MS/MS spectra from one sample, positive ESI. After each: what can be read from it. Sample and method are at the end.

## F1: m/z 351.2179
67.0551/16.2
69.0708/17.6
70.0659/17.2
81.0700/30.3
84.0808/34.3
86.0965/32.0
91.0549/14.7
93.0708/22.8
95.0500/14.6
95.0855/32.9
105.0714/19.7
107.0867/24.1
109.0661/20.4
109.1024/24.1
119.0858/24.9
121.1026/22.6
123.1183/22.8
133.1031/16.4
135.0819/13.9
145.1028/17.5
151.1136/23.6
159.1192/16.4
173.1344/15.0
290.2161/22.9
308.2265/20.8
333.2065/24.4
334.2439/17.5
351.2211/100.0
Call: Neutral losses: H2O to 333.2065. By mass alone: 123.1183 C9H15+, 121.1026 C9H13+, 119.0858 C9H11+, 109.1024 C8H13+, 109.0661 C7H9O+, 107.0867 C8H11+, 93.0708 C7H9+, 91.0549 C7H7+, 86.0965 C5H12N+, 84.0808 C5H10N+, 70.0659 C4H8N+, 69.0708 C5H9+, 67.0551 C5H7+. Commonly read as 91.0549 (benzyl or tropylium), 86.0965 (leucine or isoleucine immonium), 84.0808 (lysine or pipecolate immonium), though other structures fit. Tentative formulas, best first: C21H27N4O+ (score 0.32, explains 81%). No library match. Observed at 3.4 min.

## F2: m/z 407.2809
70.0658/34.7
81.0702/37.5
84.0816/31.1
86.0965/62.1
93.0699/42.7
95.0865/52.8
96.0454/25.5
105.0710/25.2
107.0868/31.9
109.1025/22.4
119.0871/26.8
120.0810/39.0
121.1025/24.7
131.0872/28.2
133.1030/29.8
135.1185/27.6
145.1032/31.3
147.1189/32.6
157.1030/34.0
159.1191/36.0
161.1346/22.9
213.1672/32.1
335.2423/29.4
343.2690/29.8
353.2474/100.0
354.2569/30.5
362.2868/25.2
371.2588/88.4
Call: Neutral losses: 2 H2O to 371.2588, 3 H2O to 353.2474. By mass alone: 135.1185 C10H15+, 121.1025 C9H13+, 120.0810 C8H10N+, 109.1025 C8H13+, 107.0868 C8H11+, 95.0865 C7H11+, 86.0965 C5H12N+, 84.0816 C5H10N+, 81.0702 C6H9+, 70.0658 C4H8N+. Commonly read as 120.0810 (phenylalanine immonium), 86.0965 (leucine or isoleucine immonium), 84.0816 (lysine or pipecolate immonium), though other structures fit. Formula: undetermined. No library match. Observed at 3.4 min.

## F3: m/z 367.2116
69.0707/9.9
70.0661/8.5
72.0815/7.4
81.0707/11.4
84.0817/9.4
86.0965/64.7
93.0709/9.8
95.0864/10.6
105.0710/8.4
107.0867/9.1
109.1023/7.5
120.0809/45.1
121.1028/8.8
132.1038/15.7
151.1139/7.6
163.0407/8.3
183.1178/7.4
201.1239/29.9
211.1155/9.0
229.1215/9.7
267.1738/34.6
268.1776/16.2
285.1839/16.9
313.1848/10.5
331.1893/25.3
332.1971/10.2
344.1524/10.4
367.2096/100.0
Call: Neutral losses: 2 H2O to 331.1893. By mass alone: 121.1028 C9H13+, 109.1023 C8H13+, 107.0867 C8H11+, 95.0864 C7H11+, 93.0709 C7H9+, 86.0965 C5H12N+, 84.0817 C5H10N+, 81.0707 C6H9+, 72.0815 C4H10N+, 70.0661 C4H8N+, 69.0707 C5H9+. Commonly read as 86.0965 (leucine or isoleucine immonium), though other structures fit. Formula: undetermined. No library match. Observed at 3.5 min.

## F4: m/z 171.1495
55.0547/10.9 [C4H7+]
67.0551/4.8 [C5H7+]
69.0707/5.4 [C5H9+]
72.0447/67.5 [C3H6NO+ (C6H13N lost)]
83.0856/19.5 [C6H11+ (C3H8N2O lost)]
86.0974/2.1
88.9530/3.0
89.0710/92.9 [C3H9N2O+ (C6H10 lost)]
97.1017/3.3
99.0042/2.4
100.1131/6.1 [C6H14N+ (C3H5NO lost)]
107.0865/2.4
107.9511/3.1
109.1025/4.2 [C8H13+ (CH6N2O lost)]
111.0452/2.5
122.0195/27.2
125.9625/6.1
126.0564/2.2
126.0925/1.9
129.0709/2.0
130.9683/5.9
132.0057/7.4
148.9771/16.5
149.9417/2.2
150.0142/37.9
155.0720/1.9
171.1493/100.0 [C9H19N2O+ (precursor)]
Call: [M+H]+ of C9H18N2O; best candidate, uncertain: 3-Cyclohexyl-1,1-dimethylurea, CN(C)C(=O)NC1CCCCC1. (p = 0.62). Observed at 3.5 min.
Possible structures for C9H18N2O [M+H]+ (probability): 3-Cyclohexyl-1,1-dimethylurea, CN(C)C(=O)NC1CCCCC1 62%; not listed 38%

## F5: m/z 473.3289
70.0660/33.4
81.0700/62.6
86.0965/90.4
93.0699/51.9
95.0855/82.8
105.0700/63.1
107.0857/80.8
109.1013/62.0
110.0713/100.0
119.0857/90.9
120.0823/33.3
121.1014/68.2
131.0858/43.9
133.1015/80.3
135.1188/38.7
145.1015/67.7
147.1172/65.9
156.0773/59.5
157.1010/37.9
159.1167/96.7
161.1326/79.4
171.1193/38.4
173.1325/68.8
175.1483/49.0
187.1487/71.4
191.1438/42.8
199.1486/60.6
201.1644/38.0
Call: By mass alone: 147.1172 C11H15+, 145.1015 C11H13+, 133.1015 C10H13+, 131.0858 C10H11+, 121.1014 C9H13+, 107.0857 C8H11+, 86.0965 C5H12N+, 70.0660 C4H8N+. Commonly read as 86.0965 (leucine or isoleucine immonium), 70.0660 (proline immonium), though other structures fit. Formula: undetermined. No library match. Observed at 3.6 min.

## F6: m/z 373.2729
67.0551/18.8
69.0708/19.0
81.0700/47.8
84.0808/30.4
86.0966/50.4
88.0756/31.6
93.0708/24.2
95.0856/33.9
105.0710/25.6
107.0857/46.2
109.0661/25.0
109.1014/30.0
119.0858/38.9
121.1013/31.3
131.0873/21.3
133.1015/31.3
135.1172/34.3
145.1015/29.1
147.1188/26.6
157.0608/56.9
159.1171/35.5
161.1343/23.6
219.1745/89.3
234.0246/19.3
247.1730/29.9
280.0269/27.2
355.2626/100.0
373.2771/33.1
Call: Neutral losses: H2O to 355.2626. By mass alone: 159.1171 C12H15+, 145.1015 C11H13+, 135.1172 C10H15+, 133.1015 C10H13+, 119.0858 C9H11+, 109.1014 C8H13+, 109.0661 C7H9O+, 93.0708 C7H9+, 88.0756 C4H10NO+, 86.0966 C5H12N+, 84.0808 C5H10N+, 69.0708 C5H9+, 67.0551 C5H7+. Commonly read as 86.0966 (leucine or isoleucine immonium), 84.0808 (lysine or pipecolate immonium), though other structures fit. Formula: undetermined. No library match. Observed at 3.6 min.

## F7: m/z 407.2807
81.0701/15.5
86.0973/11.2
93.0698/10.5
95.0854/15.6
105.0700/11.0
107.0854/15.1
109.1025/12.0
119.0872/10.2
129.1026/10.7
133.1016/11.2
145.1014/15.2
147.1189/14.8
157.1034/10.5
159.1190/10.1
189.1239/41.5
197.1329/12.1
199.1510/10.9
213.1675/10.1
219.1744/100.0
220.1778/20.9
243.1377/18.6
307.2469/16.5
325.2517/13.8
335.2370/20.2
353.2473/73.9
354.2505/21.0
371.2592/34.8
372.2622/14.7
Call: Neutral losses: 2 H2O to 371.2592, 3 H2O to 353.2473. By mass alone: 145.1014 C11H13+, 133.1016 C10H13+, 109.1025 C8H13+, 86.0973 C5H12N+, 81.0701 C6H9+. Formula: undetermined. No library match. Observed at 3.6 min.

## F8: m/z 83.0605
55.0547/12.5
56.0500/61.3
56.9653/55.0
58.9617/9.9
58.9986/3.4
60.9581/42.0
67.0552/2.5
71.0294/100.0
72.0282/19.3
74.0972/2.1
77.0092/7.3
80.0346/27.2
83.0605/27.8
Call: Ion formula C4H7N2+; adduct and structure open. This scan alone may not settle the call. Much of the strong signal is not assigned to this ion. Observed at 3.6 min.

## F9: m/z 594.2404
70.0661/15.2 [C4H8N+]
84.0816/15.5 [C5H10N+]
86.0966/88.7 [C5H12N+]
110.0726/15.4
126.0222/100.0 [C2H8NO3S+]
133.1031/14.1 [C7H17S+]
199.1516/14.8 [C12H23S+]
208.0638/30.1 [C7H14NO4S+]
209.1334/21.9 [C16H17+]
211.1515/20.0 [C13H23S+]
213.1672/14.3 [C13H25S+]
227.1465/14.9 [C13H23OS+]
229.1618/14.3 [C13H25OS+]
243.1418/17.1 [C13H23O2S+]
243.1775/13.9 [C14H27OS+]
307.2469/22.5
317.2320/16.7
335.2369/48.6 [C24H31O+]
337.2529/34.5
343.1713/17.2
344.1726/47.4
345.1835/19.0
353.2473/45.4 [C24H33O2+]
354.2584/18.0
462.2680/34.6
478.2620/81.2
479.2730/19.5
496.2731/30.2 [C26H42NO6S+ (H2O4S lost)]
Call: Ion C26H44NO10S2+, likely [M+H]+ of C26H43NO10S2; structure open. Likely class: Steroids and steroid derivatives. (p = 0.78). Observed at 3.6 min.

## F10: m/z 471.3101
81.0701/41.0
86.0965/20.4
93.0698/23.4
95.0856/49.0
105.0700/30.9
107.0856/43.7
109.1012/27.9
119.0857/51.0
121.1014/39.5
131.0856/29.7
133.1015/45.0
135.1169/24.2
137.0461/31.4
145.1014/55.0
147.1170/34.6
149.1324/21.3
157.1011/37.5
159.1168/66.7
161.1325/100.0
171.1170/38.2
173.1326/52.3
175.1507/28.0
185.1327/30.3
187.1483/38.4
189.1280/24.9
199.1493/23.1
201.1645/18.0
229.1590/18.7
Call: By mass alone: 145.1014 C11H13+, 133.1015 C10H13+, 121.1014 C9H13+, 119.0857 C9H11+, 86.0965 C5H12N+, 81.0701 C6H9+. Commonly read as 86.0965 (leucine or isoleucine immonium), though other structures fit. Formula: undetermined. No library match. Observed at 3.7 min.

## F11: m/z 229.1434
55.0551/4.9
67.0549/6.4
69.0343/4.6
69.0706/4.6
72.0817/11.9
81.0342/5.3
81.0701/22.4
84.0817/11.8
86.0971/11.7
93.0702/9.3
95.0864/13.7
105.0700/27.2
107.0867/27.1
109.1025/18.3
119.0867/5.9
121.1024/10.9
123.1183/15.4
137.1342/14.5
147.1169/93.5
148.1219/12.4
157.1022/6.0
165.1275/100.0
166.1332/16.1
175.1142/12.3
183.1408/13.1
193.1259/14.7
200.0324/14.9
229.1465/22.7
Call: Neutral losses: CH2O2 + H2O to 165.1275. By mass alone: 137.1342 C10H17+, 123.1183 C9H15+, 121.1024 C9H13+, 109.1025 C8H13+, 107.0867 C8H11+, 95.0864 C7H11+, 93.0702 C7H9+, 86.0971 C5H12N+, 84.0817 C5H10N+, 81.0701 C6H9+, 72.0817 C4H10N+, 67.0549 C5H7+. Tentative formulas, best first: C13H17N4+ (score 0.08, explains 80%). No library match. Observed at 3.8 min.

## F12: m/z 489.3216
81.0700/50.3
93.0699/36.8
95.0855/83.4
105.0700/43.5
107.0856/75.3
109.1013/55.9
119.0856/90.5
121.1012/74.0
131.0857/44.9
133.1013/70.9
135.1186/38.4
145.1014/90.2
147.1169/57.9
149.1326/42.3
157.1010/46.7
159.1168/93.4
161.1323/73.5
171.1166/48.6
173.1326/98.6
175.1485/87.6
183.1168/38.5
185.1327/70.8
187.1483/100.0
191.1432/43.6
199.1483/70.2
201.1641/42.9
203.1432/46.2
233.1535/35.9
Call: By mass alone: 145.1014 C11H13+, 131.0857 C10H11+, 81.0700 C6H9+. Formula: undetermined. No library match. Observed at 3.8 min.

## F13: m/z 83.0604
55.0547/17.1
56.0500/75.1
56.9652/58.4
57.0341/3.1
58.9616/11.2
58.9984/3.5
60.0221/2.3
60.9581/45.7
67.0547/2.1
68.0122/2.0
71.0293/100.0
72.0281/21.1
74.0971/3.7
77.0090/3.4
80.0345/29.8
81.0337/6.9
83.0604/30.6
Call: Ion formula C4H7N2+; adduct and structure open. This scan alone may not settle the call. Much of the strong signal is not assigned to this ion. Observed at 3.8 min.

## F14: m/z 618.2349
86.0964/4.6 [C5H12N+]
148.0040/100.0
150.0017/2.8
255.1523/2.4
337.2580/3.0
359.2350/4.3
377.2523/2.9
395.2558/26.7
396.2599/7.3
484.2488/13.6
485.2543/4.4
502.2603/15.6
503.2614/5.4
520.2698/21.4 [C26H43NNaO6S+ (H2O4S lost)]
521.2741/7.9
538.2788/6.1 [C26H45NNaO7S+ (SO3 lost)]
Call: Tentatively 3-Sulfocholyltaurine, CC(CCC(=O)NCCS(=O)(=O)O)C1CCC2C3C(O)CC4CC(OS(=O)(=O)O)CCC4(C)C3CC(O)C12C or a related isomer (C26H45NO10S2, [M+Na]+). Likely class: Steroids and steroid derivatives. (p = 0.52). Observed at 3.9 min.
Possible structures for C26H45NO10S2 [M+Na]+ (probability): 3-Sulfocholyltaurine, CC(CCC(=O)NCCS(=O)(=O)O)C1CCC2C3C(O)CC4CC(OS(=O)(=O)O)CCC4(C)C3CC(O)C12C 14%; CC(CCC(=O)NCCS(=O)(=O)O)C1CCC2C3C(OS(=O)(=O)O)CC4CC(O)CCC4(C)C3CC(O)C12C 9%; CC(CCC(=O)NCCS(=O)(=O)O)C1CCC2C3C(OS(=O)(=O)O)C(O)C4CC(O)CCC4(C)C3CCC12C 7%; not listed 70%

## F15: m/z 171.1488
55.0547/12.4 [C4H7+]
67.0550/5.2 [C5H7+]
69.0706/2.5
72.0446/68.3 [C3H6NO+ (C6H13N lost)]
83.0856/21.2 [C6H11+ (C3H8N2O lost)]
89.0709/100.0 [C3H9N2O+ (C6H10 lost)]
90.0749/2.1
93.0706/2.0
99.0038/2.7
100.1130/5.0 [C6H14N+ (C3H5NO lost)]
109.1024/5.5 [C8H13+ (CH6N2O lost)]
111.0452/2.3
112.0767/2.1
122.0193/15.2
125.9624/2.2
126.0929/4.9 [C7H12NO+ (C2H7N lost)]
128.1445/2.1
130.0874/2.1
130.9679/4.9
131.0864/2.6
132.0052/6.3
148.9772/11.0
150.0142/27.6
171.1491/96.1 [C9H19N2O+ (precursor)]
Call: [M+H]+ of C9H18N2O; best candidate, uncertain: 3-Cyclohexyl-1,1-dimethylurea, CN(C)C(=O)NC1CCCCC1. (p = 0.62). Observed at 3.9 min.
Possible structures for C9H18N2O [M+H]+ (probability): 3-Cyclohexyl-1,1-dimethylurea, CN(C)C(=O)NC1CCCCC1 62%; not listed 38%

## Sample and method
Organism or sample type: Mus musculus
Acquired on: Q-Exactive
Study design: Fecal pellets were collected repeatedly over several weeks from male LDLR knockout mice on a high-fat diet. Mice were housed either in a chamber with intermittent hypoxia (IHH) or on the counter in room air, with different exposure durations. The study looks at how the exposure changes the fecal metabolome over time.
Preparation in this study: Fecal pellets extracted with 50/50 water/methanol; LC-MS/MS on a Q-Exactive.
Sample: setting: On counter; time: collection 1; genotype: LDLR knockout; medium: high-fat diet; cage: 11; treatment: room air control; extract: 50/50 water/methanol; latitude and longitude as deposited: 32.84 N, 117.26 W; material: feces; dose: 4 weeks
Dataset: Mouse Fecal Metabolites
